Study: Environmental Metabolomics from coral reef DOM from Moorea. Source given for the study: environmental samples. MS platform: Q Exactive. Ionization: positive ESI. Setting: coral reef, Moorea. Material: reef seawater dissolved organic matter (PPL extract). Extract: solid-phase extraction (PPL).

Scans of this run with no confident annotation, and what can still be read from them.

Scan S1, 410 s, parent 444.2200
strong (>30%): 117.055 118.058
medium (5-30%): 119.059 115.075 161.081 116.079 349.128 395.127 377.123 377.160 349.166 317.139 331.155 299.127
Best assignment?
Low-mass fragments fit 161.081 C7H13O4+, 117.055 C5H9O3+, 115.075 C6H11O2+. No confident formula. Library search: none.

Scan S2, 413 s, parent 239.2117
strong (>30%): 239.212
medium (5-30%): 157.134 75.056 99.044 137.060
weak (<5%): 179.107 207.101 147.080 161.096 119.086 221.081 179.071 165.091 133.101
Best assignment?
Best ion formula, uncertain: C14H27N2O+. A better scan would help confirm this.

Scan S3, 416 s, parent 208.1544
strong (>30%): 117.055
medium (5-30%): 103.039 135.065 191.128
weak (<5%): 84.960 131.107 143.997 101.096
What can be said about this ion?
C9H22NO4+; most likely C9H18O4 as [M+NH4]+. No structure assigned. Much of the strong signal is not assigned to this ion.

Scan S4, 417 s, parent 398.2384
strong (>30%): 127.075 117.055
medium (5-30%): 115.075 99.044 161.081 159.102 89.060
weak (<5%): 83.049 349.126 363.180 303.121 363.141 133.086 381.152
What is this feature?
C17H36NO9+; most likely C17H32O9 as [M+NH4]+. No structure assigned. A better scan would help confirm this. Estimated probability 0.91.
Annotated peaks: 161.081 C7H13O4+; 159.102 C8H15O3+; 127.075 C7H11O2+; 117.055 C5H9O3+; 115.075 C6H11O2+; 99.044 C5H7O2+; 89.060 C4H9O2+; 83.049 C5H7O+

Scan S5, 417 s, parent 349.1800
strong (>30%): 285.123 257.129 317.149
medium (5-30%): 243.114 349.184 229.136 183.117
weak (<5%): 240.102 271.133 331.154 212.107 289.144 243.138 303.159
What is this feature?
Likely metal adduct ion. Estimated probability 0.55.

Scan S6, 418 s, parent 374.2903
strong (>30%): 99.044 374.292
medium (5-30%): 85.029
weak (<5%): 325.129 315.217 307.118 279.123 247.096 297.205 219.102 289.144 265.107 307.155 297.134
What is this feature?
Ion formula C20H40NO5+; adduct and structure open. A better scan would help confirm this. Estimated probability 0.98.
Annotated peaks: 374.292 C20H40NO5+ precursor; 99.044 C5H7O2+; 85.029 C4H5O2+

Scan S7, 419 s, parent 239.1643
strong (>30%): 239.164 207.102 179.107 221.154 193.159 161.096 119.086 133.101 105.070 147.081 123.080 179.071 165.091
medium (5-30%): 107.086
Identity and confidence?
C14H23O3+; most likely C14H22O3 as [M+H]+. No structure assigned. Estimated probability 0.85.
Annotated peaks: 239.164 C14H23O3+ precursor; 221.154 C14H21O2+ (H2O lost); 193.159 C13H21O+ (CH2O2 lost); 179.107 C11H15O2+ (C3H8O lost); 165.091 C10H13O2+ (C4H10O lost); 161.096 C11H13O+ (C3H10O2 lost); 133.101 C10H13+; 123.080 C8H11O+; 119.086 C9H11+; 107.086 C8H11+; 105.070 C8H9+

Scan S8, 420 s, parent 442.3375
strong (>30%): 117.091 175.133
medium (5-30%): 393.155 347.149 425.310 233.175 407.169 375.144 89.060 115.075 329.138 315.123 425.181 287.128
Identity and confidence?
Likely PPG (7), CC(O)COC(C)COC(C)COC(C)COC(C)COC(C)COC(C)CO or a close isomer (C21H44O8, [M+NH4]+). Likely class: Organooxygen compounds. Estimated probability 0.77.
Structure candidates for C21H44O8 [M+NH4]+, most likely first: PPG (7), CC(O)COC(C)COC(C)COC(C)COC(C)COC(C)COC(C)CO: 0.16; not listed: 0.84
Annotated peaks: 425.310 C21H45O8+ (NH3 lost); 233.175 C12H25O4+; 175.133 C9H19O3+; 117.091 C6H13O2+; 115.075 C6H11O2+; 89.060 C4H9O2+

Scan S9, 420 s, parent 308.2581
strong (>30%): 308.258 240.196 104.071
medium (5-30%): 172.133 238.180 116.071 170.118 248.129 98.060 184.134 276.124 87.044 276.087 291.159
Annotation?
Ion formula C19H34NO2+; adduct and structure open. A better scan would help confirm this. Estimated probability 0.94.
Annotated peaks: 308.258 C19H34NO2+ precursor; 240.196 C14H26NO2+ (C5H8 lost); 238.180 C14H24NO2+ (C5H10 lost); 184.134 C10H18NO2+; 172.133 C9H18NO2+; 170.118 C9H16NO2+; 116.071 C5H10NO2+; 104.071 C4H10NO2+; 98.060 C5H8NO+; 87.044 C4H7O2+

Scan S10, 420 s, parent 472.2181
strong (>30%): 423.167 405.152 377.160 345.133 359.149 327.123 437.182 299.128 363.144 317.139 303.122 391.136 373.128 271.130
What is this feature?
C22H34NO10+; most likely C22H30O10 as [M+NH4]+. No structure assigned. Estimated probability 0.94.
Annotated peaks: 437.182 C22H29O9+ (H2O + NH3 lost); 377.160 C20H25O7+ (C2H9NO3 lost); 373.128 C20H21O7+ (C2H13NO3 lost); 363.144 C19H23O7+; 359.149 C20H23O6+; 345.133 C19H21O6+; 327.123 C19H19O5+

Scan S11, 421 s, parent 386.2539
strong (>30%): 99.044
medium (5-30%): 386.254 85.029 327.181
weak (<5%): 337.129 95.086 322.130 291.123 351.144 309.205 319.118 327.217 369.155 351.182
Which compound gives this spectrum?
Best ion formula, uncertain: C20H36NO6+. Estimated probability 0.84.
Annotated peaks: 386.254 C20H36NO6+ precursor; 327.181 C17H27O6+ (C3H9N lost); 99.044 C5H7O2+; 85.029 C4H5O2+

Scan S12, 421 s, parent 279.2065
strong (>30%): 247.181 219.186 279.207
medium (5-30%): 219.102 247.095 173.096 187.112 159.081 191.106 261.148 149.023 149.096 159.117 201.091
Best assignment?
Best ion formula, uncertain: C16H27N2O2+. A better scan would help confirm this. Estimated probability 0.71.
Annotated peaks: 279.207 C16H27N2O2+ precursor; 247.181 C15H23N2O+ (CH4O lost); 219.186 C14H23N2+ (C2H4O2 lost); 191.106 C12H15O2+ (C4H12N2 lost); 187.112 C13H15O+ (C3H12N2O lost); 159.117 C12H15+; 149.096 C10H13O+

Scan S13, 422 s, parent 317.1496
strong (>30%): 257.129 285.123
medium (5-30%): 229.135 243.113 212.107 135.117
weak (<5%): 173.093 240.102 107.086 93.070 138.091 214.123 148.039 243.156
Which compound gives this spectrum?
C17H21N2O4+; most likely C17H20N2O4 as [M+H]+. No structure assigned. Estimated probability 0.84.
Annotated peaks: 285.123 C16H17N2O3+ (CH4O lost); 257.129 C15H17N2O2+ (C2H4O2 lost); 243.113 C14H15N2O2+ (C3H6O2 lost); 240.102 C15H14NO2+ (C2H7NO2 lost); 229.135 C14H17N2O+ (C3H4O3 lost); 212.107 C14H14NO+; 173.093 C7H13N2O3+; 138.091 C8H12NO+; 135.117 C10H15+; 107.086 C8H11+; 93.070 C7H9+

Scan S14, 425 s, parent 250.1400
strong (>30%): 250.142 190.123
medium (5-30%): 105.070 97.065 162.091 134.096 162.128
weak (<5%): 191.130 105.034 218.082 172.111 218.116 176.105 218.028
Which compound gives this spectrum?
Low-mass fragments fit 97.065 C6H9O+. No confident formula. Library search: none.

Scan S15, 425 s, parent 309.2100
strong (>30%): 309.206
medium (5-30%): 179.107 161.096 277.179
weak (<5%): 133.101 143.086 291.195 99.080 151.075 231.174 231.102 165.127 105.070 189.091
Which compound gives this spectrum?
Low-mass fragments fit 133.101 C10H13+, 99.080 C6H11O+. No confident formula. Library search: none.

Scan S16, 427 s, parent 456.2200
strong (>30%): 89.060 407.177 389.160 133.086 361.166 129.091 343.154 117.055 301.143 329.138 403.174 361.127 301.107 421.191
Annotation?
Low-mass fragments fit 133.086 C6H13O3+, 129.091 C7H13O2+, 117.055 C5H9O3+, 89.060 C4H9O2+. No confident formula. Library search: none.

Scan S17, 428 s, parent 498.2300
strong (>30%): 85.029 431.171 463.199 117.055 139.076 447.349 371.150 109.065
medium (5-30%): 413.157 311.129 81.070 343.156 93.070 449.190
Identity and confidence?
Low-mass fragments fit 139.076 C8H11O2+, 117.055 C5H9O3+, 109.065 C7H9O+, 93.070 C7H9+, 85.029 C4H5O2+, 81.070 C6H9+. No confident formula. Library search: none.

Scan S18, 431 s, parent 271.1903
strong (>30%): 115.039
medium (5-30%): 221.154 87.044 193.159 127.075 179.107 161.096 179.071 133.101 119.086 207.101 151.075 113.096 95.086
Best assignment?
C15H27O4+; most likely C15H26O4 as [M+H]+. No structure assigned. Estimated probability 0.80.
Annotated peaks: 221.154 C14H21O2+ (CH6O2 lost); 193.159 C13H21O+ (C2H6O3 lost); 133.101 C10H13+; 127.075 C7H11O2+; 119.086 C9H11+; 115.039 C5H7O3+; 113.096 C7H13O+; 95.086 C7H11+; 87.044 C4H7O2+

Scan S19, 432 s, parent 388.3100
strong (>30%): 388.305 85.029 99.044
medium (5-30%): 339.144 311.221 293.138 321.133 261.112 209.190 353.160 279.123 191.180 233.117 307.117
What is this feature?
Low-mass fragments fit 99.044 C5H7O2+, 85.029 C4H5O2+. No confident formula. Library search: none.

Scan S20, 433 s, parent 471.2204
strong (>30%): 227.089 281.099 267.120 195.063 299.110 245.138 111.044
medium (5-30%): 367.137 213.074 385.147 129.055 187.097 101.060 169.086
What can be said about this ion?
Low-mass fragments fit 169.086 C9H13O3+, 129.055 C6H9O3+, 111.044 C6H7O2+, 101.060 C5H9O2+. Candidate ion formulas, none certain: C21H36NaO10+ (score 0.35, explains 100%). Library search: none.

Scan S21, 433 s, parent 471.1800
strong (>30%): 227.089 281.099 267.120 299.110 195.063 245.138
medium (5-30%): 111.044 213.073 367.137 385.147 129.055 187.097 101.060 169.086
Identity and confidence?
Low-mass fragments fit 169.086 C9H13O3+, 129.055 C6H9O3+, 111.044 C6H7O2+, 101.060 C5H9O2+. No confident formula. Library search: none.

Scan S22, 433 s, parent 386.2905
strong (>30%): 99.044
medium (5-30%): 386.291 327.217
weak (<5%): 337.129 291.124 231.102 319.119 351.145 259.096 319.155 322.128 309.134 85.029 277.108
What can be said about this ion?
Ion formula C21H40NO5+; adduct and structure open. A better scan would help confirm this. Estimated probability 0.95.
Annotated peaks: 386.291 C21H40NO5+ precursor; 327.217 C18H31O5+ (C3H9N lost); 99.044 C5H7O2+

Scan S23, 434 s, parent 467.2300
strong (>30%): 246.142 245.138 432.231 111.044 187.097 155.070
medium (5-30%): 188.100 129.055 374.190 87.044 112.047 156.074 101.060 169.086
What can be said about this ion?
Low-mass fragments fit 169.086 C9H13O3+, 155.070 C8H11O3+, 129.055 C6H9O3+, 111.044 C6H7O2+, 101.060 C5H9O2+, 87.044 C4H7O2+. No confident formula. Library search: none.

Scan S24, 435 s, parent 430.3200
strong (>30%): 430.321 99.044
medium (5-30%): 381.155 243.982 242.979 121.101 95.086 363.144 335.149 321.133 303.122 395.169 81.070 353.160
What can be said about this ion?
Low-mass fragments fit 121.101 C9H13+, 99.044 C5H7O2+, 95.086 C7H11+, 81.070 C6H9+. No confident formula. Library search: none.

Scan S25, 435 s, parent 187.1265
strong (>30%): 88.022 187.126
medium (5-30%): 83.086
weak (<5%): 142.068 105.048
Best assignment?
[M+H]+ of C9H18N2S, probably 3-cyclohexyl-1,1-dimethylthiourea, CN(C)C(=S)NC1CCCCC1. Estimated probability 0.76.
Structure candidates for C9H18N2S [M+H]+, most likely first: 3-cyclohexyl-1,1-dimethylthiourea, CN(C)C(=S)NC1CCCCC1: 0.76; not listed: 0.24
Annotated peaks: 187.126 C9H19N2S+ precursor; 142.068 C7H12NS+ (C2H7N lost); 88.022 C3H6NS+ (C6H13N lost); 83.086 C6H11+

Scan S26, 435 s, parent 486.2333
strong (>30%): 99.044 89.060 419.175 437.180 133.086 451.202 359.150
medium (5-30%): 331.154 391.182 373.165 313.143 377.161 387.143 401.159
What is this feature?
C23H36NO10+; most likely C23H32O10 as [M+NH4]+. No structure assigned.

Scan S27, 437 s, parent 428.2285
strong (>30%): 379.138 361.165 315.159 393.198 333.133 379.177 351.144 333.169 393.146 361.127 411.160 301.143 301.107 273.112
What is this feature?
C21H34NO8+; most likely C21H30O8 as [M+NH4]+. No structure assigned.

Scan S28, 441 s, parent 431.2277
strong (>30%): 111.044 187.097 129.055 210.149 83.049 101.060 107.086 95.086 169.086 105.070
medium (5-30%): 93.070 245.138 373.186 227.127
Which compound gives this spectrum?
Low-mass fragments fit 169.086 C9H13O3+, 129.055 C6H9O3+, 111.044 C6H7O2+, 107.086 C8H11+, 105.070 C8H9+, 101.060 C5H9O2+, 95.086 C7H11+, 93.070 C7H9+, 83.049 C5H7O+. No confident formula. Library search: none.

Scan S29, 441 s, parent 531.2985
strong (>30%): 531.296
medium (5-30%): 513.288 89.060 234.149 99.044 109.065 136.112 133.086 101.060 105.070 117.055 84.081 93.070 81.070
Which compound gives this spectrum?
Losses from the precursor: H2O to 513.288. Low-mass fragments fit 136.112 C9H14N+, 133.086 C6H13O3+, 117.055 C5H9O3+, 109.065 C7H9O+, 105.070 C8H9+, 101.060 C5H9O2+, 99.044 C5H7O2+, 93.070 C7H9+, 89.060 C4H9O2+, 84.081 C5H10N+, 81.070 C6H9+. No confident formula. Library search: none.
